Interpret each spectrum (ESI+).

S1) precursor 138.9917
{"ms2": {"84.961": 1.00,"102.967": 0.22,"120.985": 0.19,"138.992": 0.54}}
Reads as calcium adduct ion (CaCH7O5+). A better scan would help confirm this. RT 0.8 min.

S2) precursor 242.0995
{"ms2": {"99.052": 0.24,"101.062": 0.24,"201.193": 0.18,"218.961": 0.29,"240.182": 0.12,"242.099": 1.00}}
Ion formula probably C9H17NNaO5+. This ion alone may not settle the call. RT 0.9 min.

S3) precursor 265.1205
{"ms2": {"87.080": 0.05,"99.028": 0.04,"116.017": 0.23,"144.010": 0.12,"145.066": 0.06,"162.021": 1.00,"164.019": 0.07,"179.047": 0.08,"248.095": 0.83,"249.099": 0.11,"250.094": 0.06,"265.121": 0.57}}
Ion formula probably C10H21N2O4S+. RT 1.0 min.
Peak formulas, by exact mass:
- m/z 265.121 precursor
- m/z 248.095 C10H18NO4S+ loss of NH3
- m/z 179.047 C5H11N2O3S+ loss of C5H10O
- m/z 162.021 C5H8NO3S+
- m/z 145.066 C10H9O+
- m/z 144.010 C5H6NO2S+
- m/z 116.017 C4H6NOS+
- m/z 99.028 C5H7S+
- m/z 87.080 C5H11O+

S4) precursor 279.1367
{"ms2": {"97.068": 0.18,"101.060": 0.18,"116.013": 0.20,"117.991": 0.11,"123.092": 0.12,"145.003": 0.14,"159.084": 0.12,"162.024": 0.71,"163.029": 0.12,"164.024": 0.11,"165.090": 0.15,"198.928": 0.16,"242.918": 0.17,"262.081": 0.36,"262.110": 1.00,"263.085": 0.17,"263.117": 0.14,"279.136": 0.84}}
Ion formula probably C11H23N2O4S+. A better scan would help confirm this. RT 2.0 min.

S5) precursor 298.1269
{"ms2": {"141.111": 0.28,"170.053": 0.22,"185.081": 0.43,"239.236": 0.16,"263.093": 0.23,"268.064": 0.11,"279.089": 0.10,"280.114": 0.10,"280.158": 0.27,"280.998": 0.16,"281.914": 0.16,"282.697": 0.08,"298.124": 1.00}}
Composition C12H21NNaO6+; not identified further. This ion alone may not settle the call. RT 2.3 min.

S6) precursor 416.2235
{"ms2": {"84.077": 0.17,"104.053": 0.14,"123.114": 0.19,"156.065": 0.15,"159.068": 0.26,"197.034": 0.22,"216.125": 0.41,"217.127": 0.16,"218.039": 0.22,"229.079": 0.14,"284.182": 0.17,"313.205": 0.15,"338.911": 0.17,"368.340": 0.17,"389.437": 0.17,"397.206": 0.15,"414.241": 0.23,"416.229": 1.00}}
Composition C20H34NO8+; not identified further. A better scan would help confirm this. RT 2.6 min.

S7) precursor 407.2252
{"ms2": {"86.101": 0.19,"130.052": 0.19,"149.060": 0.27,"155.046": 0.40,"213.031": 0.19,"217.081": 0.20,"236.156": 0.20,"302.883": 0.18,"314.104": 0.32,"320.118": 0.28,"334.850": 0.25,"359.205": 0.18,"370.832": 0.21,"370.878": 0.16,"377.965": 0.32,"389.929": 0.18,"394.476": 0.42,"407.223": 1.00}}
Composition C17H36NaO9+; not identified further. This ion alone may not settle the call. Some main peaks are unassigned, so the spectrum may be mixed. RT 2.8 min.

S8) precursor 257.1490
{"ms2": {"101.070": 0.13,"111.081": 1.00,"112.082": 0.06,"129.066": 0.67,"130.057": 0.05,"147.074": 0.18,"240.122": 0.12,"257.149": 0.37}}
Ion C12H21N2O4+, likely [M+H]+ of C12H20N2O4; structure open. A better scan would help confirm this. RT 2.8 min.
Peak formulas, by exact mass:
- m/z 257.149 precursor
- m/z 240.122 C12H18NO4+ loss of NH3
- m/z 129.066 C5H9N2O2+
- m/z 111.081 C7H11O+
- m/z 101.070 C4H9N2O+

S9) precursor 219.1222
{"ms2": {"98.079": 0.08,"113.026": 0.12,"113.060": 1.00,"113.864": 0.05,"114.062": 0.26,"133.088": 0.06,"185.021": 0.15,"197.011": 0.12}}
Ion formula probably C10H19O5+. A better scan would help confirm this. RT 2.9 min.
Peak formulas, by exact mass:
- m/z 113.060 C6H9O2+

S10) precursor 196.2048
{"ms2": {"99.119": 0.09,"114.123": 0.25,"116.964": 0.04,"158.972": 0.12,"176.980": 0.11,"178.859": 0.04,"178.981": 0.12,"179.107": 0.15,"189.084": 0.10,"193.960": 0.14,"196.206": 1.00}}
Ion formula probably C13H26N+. RT 2.9 min.

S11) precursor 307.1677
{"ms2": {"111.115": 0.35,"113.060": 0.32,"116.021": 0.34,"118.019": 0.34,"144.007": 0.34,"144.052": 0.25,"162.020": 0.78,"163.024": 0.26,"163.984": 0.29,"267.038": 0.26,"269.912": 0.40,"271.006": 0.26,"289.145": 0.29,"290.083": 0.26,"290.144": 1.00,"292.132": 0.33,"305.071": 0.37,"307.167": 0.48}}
Ion formula probably C13H27N2O4S+. A better scan would help confirm this. RT 2.9 min.

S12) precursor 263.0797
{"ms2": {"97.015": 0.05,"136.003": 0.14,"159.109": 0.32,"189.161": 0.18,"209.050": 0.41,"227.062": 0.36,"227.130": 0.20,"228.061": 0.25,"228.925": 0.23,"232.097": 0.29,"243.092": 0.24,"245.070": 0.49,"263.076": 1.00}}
Losses from the precursor: H2O to 245.070, 3 H2O to 209.050. RT 3.1 min.

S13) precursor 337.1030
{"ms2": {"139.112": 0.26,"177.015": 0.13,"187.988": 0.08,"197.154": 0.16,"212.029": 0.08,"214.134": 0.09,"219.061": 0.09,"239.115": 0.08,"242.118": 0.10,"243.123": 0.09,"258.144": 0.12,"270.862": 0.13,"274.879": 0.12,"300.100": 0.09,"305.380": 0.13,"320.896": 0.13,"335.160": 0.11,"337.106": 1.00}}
Ion formula probably C18H18NaO5+. This ion alone may not settle the call. RT 3.2 min.

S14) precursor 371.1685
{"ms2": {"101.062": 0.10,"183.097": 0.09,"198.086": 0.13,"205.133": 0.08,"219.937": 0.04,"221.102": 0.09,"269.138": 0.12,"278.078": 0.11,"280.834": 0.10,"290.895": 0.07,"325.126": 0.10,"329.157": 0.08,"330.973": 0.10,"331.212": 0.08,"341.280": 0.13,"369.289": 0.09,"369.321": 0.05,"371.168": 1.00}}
Losses from the precursor: C2H2O to 329.157, C2H6O to 325.126. RT 3.3 min.

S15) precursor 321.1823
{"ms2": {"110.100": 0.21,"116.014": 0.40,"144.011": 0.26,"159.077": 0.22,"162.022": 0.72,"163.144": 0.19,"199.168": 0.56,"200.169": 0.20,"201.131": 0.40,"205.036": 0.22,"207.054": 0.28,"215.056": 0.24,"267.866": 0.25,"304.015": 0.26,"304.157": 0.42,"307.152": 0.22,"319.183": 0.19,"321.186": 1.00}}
Losses from the precursor: NH3 to 304.157. Ranked ion formulas (unconfirmed): C14H29N2O4S+ (52% of fragment height); C17H25N2O4+ (54% of fragment height). RT 3.3 min.

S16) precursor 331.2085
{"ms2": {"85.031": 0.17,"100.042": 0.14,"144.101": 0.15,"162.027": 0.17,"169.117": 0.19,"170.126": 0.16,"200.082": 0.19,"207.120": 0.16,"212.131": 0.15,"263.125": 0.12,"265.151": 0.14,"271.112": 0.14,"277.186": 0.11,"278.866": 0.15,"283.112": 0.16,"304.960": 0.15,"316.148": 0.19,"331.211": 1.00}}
Composition C15H32NaO6+; not identified further. This ion alone may not settle the call. Some main peaks are unassigned, so the spectrum may be mixed. RT 3.3 min.

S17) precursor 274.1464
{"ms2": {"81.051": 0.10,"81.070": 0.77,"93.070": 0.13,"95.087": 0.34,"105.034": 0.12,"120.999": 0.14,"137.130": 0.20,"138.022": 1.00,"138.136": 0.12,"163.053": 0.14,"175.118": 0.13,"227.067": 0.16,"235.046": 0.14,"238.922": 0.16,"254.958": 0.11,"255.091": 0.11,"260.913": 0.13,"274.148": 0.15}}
Ion C13H24NO3S+, likely [M+H]+ of C13H23NO3S; structure open. A better scan would help confirm this. RT 3.4 min.
Peak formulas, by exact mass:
- m/z 274.148 precursor
- m/z 138.022 C3H8NO3S+
- m/z 105.034 C7H5O+
- m/z 95.087 C7H11+
- m/z 93.070 C7H9+
- m/z 81.070 C6H9+
Ranked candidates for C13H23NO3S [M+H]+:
- CC1(C)C2CCC1(C)C(NC(=O)CS(C)(=O)=O)C2 (in silico) (0.13)
- not listed (0.87)

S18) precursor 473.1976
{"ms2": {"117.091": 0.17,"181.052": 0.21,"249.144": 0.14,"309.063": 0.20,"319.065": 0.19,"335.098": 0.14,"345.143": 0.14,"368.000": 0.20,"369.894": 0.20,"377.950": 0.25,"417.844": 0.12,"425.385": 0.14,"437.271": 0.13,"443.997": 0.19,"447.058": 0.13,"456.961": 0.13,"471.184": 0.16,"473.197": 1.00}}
Composition C20H34NaO11+; not identified further. This ion alone may not settle the call. RT 3.5 min.

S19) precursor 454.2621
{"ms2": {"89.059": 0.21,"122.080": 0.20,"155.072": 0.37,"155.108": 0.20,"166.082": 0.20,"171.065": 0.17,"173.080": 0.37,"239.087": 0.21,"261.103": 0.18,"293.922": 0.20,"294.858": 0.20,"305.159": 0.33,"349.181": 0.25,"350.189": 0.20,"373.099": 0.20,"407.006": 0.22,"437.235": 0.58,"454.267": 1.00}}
Composition C20H40NO10+; not identified further. Likely class: Carboxylic acids and derivatives. A better scan would help confirm this. RT 3.5 min.
Peak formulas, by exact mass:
- m/z 454.267 precursor
- m/z 437.235 C20H37O10+ loss of NH3
- m/z 305.159 C14H25O7+
- m/z 173.080 C8H13O4+
- m/z 171.065 C8H11O4+
- m/z 155.108 C9H15O2+
- m/z 155.072 C8H11O3+
- m/z 89.059 C4H9O2+

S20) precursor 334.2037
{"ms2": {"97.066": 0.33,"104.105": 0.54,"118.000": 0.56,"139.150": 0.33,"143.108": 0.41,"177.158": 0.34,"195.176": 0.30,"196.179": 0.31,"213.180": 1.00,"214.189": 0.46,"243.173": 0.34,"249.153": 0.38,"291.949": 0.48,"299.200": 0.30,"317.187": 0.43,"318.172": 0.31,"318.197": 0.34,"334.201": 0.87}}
Ion formula probably C19H28NO4+. A better scan would help confirm this. Some main peaks are unassigned, so the spectrum may be mixed. RT 3.6 min.

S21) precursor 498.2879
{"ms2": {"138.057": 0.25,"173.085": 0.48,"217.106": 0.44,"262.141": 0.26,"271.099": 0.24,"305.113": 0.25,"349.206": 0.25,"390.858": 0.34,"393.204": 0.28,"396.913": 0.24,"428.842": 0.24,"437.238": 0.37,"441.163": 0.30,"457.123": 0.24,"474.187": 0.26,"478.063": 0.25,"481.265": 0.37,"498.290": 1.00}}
Composition C22H44NO11+; not identified further. A better scan would help confirm this. RT 3.6 min.

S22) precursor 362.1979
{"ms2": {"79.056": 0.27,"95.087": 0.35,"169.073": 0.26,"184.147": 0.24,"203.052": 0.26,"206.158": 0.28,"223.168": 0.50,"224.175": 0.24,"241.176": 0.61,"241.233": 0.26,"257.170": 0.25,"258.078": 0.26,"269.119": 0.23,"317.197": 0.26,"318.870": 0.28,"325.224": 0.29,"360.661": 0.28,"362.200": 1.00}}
By mass alone: 95.087 C7H11+, 79.056 C6H7+. RT 3.6 min.

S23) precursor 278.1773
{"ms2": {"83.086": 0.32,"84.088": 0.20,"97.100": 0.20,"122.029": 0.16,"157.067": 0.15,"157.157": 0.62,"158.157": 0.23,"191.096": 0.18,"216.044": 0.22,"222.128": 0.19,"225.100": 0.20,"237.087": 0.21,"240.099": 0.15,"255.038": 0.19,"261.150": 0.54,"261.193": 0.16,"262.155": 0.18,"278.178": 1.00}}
Ion formula probably C16H24NO3+. A better scan would help confirm this. RT 3.7 min.

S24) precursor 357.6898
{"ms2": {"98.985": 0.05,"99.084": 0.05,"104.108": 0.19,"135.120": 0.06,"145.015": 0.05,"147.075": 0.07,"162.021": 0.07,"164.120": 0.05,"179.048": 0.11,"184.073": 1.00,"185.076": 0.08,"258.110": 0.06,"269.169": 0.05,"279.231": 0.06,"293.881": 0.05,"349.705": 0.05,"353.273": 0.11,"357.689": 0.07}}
By mass alone: 147.075 C5H11N2O3+, 104.108 C5H14NO+. Possible markers: 104.108 (choline). RT 3.8 min.

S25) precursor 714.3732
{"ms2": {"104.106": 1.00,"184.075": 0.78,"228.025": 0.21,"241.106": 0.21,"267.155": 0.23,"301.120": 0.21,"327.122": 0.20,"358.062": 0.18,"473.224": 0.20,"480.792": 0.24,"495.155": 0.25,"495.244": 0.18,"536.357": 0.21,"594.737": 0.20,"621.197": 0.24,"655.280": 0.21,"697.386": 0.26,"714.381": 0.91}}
By mass alone: 104.106 C5H14NO+. Possible markers: 104.106 (choline). RT 3.9 min.

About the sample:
Organism or sample type: Homo sapiens
Instrument: maXis
Preparation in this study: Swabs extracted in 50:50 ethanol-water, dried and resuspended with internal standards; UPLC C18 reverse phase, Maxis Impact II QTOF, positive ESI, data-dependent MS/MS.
Time: Week 6
Clinical group: healthy
Material: skin swab, armpit
Method: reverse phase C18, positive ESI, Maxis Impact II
Data set: Lululemon clothes study
MassIVE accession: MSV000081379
